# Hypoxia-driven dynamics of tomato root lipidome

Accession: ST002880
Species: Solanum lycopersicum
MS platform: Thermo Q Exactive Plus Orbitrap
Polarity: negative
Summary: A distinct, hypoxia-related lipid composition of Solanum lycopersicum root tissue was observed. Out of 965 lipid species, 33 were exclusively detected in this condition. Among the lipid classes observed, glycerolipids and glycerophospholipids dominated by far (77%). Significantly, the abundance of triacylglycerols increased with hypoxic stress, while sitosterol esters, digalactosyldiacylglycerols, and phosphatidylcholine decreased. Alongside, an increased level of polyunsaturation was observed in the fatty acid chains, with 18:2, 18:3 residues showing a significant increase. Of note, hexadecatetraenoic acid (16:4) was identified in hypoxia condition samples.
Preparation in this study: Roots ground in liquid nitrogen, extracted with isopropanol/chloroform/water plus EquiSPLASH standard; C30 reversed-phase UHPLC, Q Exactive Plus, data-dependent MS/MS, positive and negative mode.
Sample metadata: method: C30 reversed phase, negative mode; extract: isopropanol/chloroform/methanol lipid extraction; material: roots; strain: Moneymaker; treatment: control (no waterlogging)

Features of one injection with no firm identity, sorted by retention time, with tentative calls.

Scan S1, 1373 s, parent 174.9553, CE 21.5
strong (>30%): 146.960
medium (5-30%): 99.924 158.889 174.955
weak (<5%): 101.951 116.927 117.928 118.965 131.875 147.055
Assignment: Likely inorganic or metal-containing ion. This scan alone may not settle the call.

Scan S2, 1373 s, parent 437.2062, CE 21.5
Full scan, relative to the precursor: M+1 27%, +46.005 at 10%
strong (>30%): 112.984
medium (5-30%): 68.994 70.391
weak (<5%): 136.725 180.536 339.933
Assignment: Tentative composition C23H30N2NaO5-. Another ion of the same compound would help confirm this.

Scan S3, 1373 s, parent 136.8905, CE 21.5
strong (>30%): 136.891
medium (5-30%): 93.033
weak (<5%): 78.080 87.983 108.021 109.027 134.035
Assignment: Likely inorganic or metal-containing ion. This scan alone may not settle the call.

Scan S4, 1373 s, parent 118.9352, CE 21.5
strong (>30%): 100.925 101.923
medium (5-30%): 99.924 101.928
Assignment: Likely inorganic or metal-containing ion. The spectrum may be mixed.

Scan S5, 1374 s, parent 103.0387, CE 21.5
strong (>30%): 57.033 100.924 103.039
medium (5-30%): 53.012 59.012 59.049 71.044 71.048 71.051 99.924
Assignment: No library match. No confident formula. Neutral losses: CH2O2 to 57.033. The spectrum may be mixed.

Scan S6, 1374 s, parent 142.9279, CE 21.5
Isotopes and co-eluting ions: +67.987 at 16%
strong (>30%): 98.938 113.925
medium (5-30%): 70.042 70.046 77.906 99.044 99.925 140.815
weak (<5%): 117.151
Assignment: Likely inorganic or metal-containing ion.

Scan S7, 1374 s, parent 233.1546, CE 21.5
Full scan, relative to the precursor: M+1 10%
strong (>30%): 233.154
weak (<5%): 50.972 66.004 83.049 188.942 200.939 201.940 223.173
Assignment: Likely inorganic or metal-containing ion. This scan alone may not settle the call.

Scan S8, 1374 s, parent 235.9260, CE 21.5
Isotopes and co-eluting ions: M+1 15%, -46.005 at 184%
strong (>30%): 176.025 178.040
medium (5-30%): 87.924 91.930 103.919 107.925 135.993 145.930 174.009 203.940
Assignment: Likely inorganic or metal-containing ion.

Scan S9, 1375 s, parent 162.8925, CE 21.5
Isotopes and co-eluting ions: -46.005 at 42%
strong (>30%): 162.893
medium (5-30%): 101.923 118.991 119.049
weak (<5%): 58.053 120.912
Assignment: Likely inorganic or metal-containing ion. This scan alone may not settle the call.

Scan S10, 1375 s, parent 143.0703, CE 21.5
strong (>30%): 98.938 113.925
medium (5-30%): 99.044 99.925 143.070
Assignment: Likely inorganic or metal-containing ion. The spectrum may be mixed.

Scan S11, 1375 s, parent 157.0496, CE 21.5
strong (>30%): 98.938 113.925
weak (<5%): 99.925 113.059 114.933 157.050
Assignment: Likely inorganic or metal-containing ion. The spectrum may be mixed.

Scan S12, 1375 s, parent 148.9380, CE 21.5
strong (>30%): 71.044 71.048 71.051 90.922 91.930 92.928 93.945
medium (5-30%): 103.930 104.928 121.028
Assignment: Likely inorganic or metal-containing ion. The spectrum may be mixed.

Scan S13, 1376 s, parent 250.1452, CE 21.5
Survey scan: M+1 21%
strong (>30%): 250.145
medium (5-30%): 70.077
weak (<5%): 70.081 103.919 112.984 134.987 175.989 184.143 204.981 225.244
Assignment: Likely inorganic or metal-containing ion. This scan alone may not settle the call.

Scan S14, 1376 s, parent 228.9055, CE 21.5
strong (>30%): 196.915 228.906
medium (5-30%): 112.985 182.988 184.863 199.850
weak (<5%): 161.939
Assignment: Likely inorganic or metal-containing ion.

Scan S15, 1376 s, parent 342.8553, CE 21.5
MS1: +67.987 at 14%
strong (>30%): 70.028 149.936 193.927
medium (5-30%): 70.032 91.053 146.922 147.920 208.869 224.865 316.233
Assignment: Likely inorganic or metal-containing ion.
